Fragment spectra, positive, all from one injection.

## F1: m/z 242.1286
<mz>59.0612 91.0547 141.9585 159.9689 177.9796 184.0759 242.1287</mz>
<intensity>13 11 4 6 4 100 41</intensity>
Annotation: Formula candidates: C14H16N3O+ (score 0.82, explains 48%). If right, neutral C14H15N3O, [M+H]+. If C14H16N3O+: fragments: 184.0759 C12H10NO+, 91.0547 C7H7+, 59.0612 C2H7N2+. Observed at 438 s.

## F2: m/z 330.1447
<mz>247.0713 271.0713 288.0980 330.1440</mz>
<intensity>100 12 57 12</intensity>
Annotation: Tentative composition C17H20N3O4+. Observed at 444 s.

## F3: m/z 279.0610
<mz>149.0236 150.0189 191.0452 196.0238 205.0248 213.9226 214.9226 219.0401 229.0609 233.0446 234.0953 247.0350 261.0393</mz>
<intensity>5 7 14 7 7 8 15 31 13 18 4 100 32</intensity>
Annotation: Neutral losses: CH4O to 247.0350, C2H4O2 to 219.0401. Observed at 462 s.

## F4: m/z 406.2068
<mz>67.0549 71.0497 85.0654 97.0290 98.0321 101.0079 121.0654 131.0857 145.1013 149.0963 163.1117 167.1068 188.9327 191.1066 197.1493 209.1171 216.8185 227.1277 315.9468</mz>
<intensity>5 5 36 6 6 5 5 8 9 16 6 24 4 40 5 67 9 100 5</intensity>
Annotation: Likely 12:4+3O fatty acyl hexoside, O=C(O)CC1CCC(=O)C1CC=CCCOC1OC(CO)C(O)C(O)C1O or a close isomer (C18H28O9, [M+NH4]+). Class: Fatty Acyls. Observed at 446 s.
Structure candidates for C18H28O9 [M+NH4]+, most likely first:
- 12:4+3O fatty acyl hexoside, O=C(O)CC1CCC(=O)C1CC=CCCOC1OC(CO)C(O)C(O)C1O 0.34
- beta-Glucopyranosyl-11-hydroxyjasmonic acid, CC(C=CCC1C(=O)CCC1CC(=O)O)OC1OC(CO)C(O)C(O)C1O 0.09
- O=C(O)CC1CCC(=O)C1CC=CCCOC1C(CO)OC(O)C(O)C1O 0.06
- CC(C=CCC1C(=O)CCC1CC(=O)O)OC1(O)C(CO)OCC(O)C1O 0.03
- something else 0.48
Annotated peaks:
- 67.0549 C5H7+
- 71.0497 C4H7O+
- 85.0654 C5H9O+
- 97.0290 C5H5O2+
- 121.0654 C8H9O+
- 131.0857 C10H11+
- 145.1013 C11H13+
- 149.0963 C10H13O+
- 163.1117 C11H15O+
- 167.1068 C10H15O2+
- 191.1066 C12H15O2+
- 209.1171 C12H17O3+
- 227.1277 C12H19O4+

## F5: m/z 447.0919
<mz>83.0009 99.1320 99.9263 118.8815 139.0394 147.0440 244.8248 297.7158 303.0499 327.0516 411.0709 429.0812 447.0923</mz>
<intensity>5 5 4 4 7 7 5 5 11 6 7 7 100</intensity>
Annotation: The ion is C21H19O11+. Observed at 447 s.

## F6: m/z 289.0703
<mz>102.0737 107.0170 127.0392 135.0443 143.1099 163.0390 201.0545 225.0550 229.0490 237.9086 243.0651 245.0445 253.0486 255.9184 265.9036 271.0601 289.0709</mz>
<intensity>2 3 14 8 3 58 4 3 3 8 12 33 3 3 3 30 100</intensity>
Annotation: Likely formula C15H12O6 ([M+H]+, ion C15H13O6+). Observed at 427 s.
Annotated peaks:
- 127.0392 C6H7O3+
- 135.0443 C8H7O2+
- 163.0390 C9H7O3+
- 201.0545 C12H9O3+
- 225.0550 C14H9O3+
- 245.0445 C13H9O5+
- 289.0709 C15H13O6+ (precursor)

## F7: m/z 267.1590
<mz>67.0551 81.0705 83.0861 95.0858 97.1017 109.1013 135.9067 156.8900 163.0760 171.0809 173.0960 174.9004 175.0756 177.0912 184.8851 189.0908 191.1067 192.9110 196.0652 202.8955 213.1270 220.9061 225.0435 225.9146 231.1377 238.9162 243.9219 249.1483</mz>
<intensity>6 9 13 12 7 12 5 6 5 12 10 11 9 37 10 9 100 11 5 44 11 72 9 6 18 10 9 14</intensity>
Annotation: Likely formula C15H22O4 ([M+H]+, ion C15H23O4+). Observed at 492 s.

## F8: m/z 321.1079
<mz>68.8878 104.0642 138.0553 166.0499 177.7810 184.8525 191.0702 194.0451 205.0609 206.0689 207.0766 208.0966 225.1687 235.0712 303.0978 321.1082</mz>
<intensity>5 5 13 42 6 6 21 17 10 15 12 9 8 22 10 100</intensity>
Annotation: Tentative composition C15H17N2O6+. Observed at 473 s.
Annotated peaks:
- 138.0553 C7H8NO2+
- 166.0499 C8H8NO3+
- 191.0702 C11H11O3+
- 194.0451 C9H8NO4+
- 205.0609 C10H9N2O3+
- 206.0689 C10H10N2O3+•
- 207.0766 C10H11N2O3+
- 303.0978 C15H15N2O5+
- 321.1082 C15H17N2O6+ (precursor)

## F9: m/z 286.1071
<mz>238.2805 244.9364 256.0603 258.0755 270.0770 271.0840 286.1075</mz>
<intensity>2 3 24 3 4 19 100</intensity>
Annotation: Likely formula C16H15NO4 ([M+H]+, ion C16H16NO4+). Observed at 431 s.

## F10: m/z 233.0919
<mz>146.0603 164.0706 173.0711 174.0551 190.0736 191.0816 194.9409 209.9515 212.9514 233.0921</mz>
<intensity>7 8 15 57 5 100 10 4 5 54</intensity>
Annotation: Likely formula C12H12N2O3 ([M+H]+, ion C12H13N2O3+). Observed at 454 s.
Annotated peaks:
- 146.0603 C9H8NO+
- 164.0706 C9H10NO2+
- 173.0711 C10H9N2O+
- 174.0551 C10H8NO2+
- 191.0816 C10H11N2O2+
- 233.0921 C12H13N2O3+ (precursor)

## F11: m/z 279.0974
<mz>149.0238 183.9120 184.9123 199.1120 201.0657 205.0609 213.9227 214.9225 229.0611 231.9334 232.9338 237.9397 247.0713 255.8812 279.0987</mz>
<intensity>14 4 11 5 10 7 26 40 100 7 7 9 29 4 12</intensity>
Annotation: Tentative composition C13H15N2O5+. Observed at 478 s.
Annotated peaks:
- 149.0238 C8H5O3+
- 201.0657 C11H9N2O2+
- 205.0609 C10H9N2O3+
- 229.0611 C12H9N2O3+
- 279.0987 C13H15N2O5+ (precursor)

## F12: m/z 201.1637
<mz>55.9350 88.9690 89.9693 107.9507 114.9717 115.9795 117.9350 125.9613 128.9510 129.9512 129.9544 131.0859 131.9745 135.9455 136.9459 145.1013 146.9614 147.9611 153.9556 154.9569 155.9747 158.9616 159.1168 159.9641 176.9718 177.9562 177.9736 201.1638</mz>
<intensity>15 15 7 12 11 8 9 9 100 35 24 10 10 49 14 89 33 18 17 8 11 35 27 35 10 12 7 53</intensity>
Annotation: Likely inorganic or metal-containing ion. Observed at 484 s.

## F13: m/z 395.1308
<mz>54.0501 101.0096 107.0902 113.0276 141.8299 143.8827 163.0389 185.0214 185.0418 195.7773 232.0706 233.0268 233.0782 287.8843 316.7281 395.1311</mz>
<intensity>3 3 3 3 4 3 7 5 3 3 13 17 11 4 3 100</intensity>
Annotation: Tentatively Syringin, COc1cc(C=CCO)cc(OC)c1OC1OC(CO)C(O)C(O)C1O or a related isomer (C17H24O9, [M+Na]+). Observed at 433 s.
Structure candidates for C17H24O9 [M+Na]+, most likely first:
- Syringin, COc1cc(C=CCO)cc(OC)c1OC1OC(CO)C(O)C(O)C1O 0.39
- COc1cc(C=CCO)cc(CO)c1OC1OC(CO)C(O)C(O)C1O 0.05
- something else 0.56
Annotated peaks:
- 163.0389 C9H7O3+
- 185.0214 C9H6NaO3+
- 185.0418 C6H10NaO5+
- 232.0706 C11H13NaO4+•
- 233.0268 C6H10NaO8+
- 395.1311 C17H24NaO9+ (precursor)

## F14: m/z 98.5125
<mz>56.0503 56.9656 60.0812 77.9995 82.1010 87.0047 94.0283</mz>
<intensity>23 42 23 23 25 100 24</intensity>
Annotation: Not annotated. Observed at 421 s.

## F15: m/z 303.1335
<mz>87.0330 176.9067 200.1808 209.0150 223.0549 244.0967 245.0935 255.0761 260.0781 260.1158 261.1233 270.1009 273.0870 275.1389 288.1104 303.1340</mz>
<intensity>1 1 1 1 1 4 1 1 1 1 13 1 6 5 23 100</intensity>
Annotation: Tentative composition C16H19N2O4+. Observed at 485 s.

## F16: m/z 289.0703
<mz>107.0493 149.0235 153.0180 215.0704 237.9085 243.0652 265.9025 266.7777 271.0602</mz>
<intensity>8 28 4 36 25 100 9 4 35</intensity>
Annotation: Likely Dihydrokaempferol, O=C1c2c(O)cc(O)cc2OC(c2ccc(O)cc2)C1O (C15H12O6, [M+H]+). Class: Flavonoids. Observed at 452 s.
Structure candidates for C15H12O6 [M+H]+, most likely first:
- Dihydrokaempferol, O=C1c2c(O)cc(O)cc2OC(c2ccc(O)cc2)C1O 0.71
- something else 0.29
Annotated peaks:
- 107.0493 C7H7O+
- 149.0235 C8H5O3+
- 153.0180 C7H5O4+
- 215.0704 C13H11O3+
- 243.0652 C14H11O4+
- 271.0602 C15H11O5+

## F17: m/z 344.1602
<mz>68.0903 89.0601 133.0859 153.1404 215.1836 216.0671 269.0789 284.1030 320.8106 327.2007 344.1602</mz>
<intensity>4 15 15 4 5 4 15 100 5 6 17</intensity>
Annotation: Tentative composition C18H22N3O4+. Observed at 439 s.

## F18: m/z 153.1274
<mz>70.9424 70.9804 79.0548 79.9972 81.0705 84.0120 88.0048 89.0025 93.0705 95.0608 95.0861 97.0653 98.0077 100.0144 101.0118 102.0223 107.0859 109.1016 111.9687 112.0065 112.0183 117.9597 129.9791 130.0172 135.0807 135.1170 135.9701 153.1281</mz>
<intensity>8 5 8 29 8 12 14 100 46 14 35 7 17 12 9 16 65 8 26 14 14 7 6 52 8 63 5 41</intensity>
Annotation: Likely formula C10H16O ([M+H]+, ion C10H17O+). Observed at 482 s.

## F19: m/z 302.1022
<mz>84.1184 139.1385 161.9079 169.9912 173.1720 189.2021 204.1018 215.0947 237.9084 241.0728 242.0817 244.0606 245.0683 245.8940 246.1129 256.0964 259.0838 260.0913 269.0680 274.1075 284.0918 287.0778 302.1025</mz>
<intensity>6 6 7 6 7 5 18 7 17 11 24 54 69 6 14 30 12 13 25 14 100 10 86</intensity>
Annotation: Tentative composition C16H16NO5+. Observed at 465 s.
Annotated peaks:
- 204.1018 C12H14NO2+
- 242.0817 C14H12NO3+
- 244.0606 C13H10NO4+
- 245.0683 C13H11NO4+•
- 246.1129 C14H16NO3+
- 274.1075 C15H16NO4+
- 284.0918 C16H14NO4+
- 302.1025 C16H16NO5+ (precursor)

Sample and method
Sample origin: Gossypium
Mass spectrometer: Q Exactive
Preparation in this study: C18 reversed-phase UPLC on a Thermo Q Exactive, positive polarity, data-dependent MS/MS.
Material: cotton leaves
Method: C18 reversed phase UPLC, positive mode, Q Exactive
Study: Massive Cotton pos gutcontent faeces
MassIVE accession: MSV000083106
